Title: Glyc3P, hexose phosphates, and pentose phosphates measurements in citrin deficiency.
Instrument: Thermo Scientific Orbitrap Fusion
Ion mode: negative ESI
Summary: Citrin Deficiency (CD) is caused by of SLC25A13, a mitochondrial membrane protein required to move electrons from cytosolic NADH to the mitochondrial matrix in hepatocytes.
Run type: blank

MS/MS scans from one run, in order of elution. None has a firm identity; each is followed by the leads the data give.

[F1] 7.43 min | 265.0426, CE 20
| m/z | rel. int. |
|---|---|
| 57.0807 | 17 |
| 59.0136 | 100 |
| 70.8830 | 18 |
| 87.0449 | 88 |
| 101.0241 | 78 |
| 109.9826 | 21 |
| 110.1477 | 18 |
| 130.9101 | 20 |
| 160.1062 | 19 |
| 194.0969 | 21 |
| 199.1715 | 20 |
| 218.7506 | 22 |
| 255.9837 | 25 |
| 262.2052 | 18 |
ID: No confident match or formula.

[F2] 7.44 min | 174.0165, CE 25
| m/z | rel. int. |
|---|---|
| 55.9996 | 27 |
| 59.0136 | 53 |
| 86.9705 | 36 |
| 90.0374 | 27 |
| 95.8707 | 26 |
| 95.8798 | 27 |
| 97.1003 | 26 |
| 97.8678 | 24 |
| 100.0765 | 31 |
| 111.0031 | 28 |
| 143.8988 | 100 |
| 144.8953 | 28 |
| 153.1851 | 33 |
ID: No annotation.

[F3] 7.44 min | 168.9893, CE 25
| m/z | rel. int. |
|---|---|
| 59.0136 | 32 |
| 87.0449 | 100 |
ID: Unassigned.

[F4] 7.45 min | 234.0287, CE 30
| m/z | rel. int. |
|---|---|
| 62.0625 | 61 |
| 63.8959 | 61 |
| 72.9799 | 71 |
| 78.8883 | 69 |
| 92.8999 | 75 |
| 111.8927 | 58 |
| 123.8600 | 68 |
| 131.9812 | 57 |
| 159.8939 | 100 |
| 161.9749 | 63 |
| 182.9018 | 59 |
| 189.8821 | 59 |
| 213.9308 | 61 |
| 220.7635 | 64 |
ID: Likely inorganic or metal-containing ion.

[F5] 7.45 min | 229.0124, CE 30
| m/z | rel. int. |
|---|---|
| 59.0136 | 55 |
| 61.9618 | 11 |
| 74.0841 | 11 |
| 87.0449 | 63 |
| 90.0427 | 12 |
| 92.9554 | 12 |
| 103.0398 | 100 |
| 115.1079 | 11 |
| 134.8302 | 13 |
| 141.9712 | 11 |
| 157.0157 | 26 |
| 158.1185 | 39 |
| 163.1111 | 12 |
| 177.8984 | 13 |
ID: C5H10O8P-; most likely C5H11O8P as [M-H]-. No structure assigned. A better scan would help confirm this.
Chance of each structure for C5H11O8P [M-H]-: ribose 1-phosphate, O=P(O)(O)OC1OC(CO)C(O)C1O: 15%; Ribulose 5-phosphate, O=C(CO)C(O)C(O)COP(=O)(O)O: 5%; none of these: 80%

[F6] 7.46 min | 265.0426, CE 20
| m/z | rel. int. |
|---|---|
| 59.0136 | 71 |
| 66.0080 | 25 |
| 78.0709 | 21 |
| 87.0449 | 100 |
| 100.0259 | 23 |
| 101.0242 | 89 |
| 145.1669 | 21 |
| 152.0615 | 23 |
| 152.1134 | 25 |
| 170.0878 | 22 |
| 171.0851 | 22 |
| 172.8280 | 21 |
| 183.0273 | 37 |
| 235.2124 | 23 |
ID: No annotation.

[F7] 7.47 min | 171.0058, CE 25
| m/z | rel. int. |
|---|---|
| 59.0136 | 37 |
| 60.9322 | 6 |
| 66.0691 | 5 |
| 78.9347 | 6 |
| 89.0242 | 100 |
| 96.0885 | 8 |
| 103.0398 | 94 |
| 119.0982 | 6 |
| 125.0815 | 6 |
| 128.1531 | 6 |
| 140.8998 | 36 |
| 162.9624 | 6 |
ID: No confident match or formula.

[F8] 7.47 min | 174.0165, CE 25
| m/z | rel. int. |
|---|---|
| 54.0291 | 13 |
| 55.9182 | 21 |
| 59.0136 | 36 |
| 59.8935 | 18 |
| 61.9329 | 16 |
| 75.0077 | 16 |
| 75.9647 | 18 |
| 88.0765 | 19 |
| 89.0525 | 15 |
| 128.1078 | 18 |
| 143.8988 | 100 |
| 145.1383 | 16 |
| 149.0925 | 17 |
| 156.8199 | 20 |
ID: Unassigned.
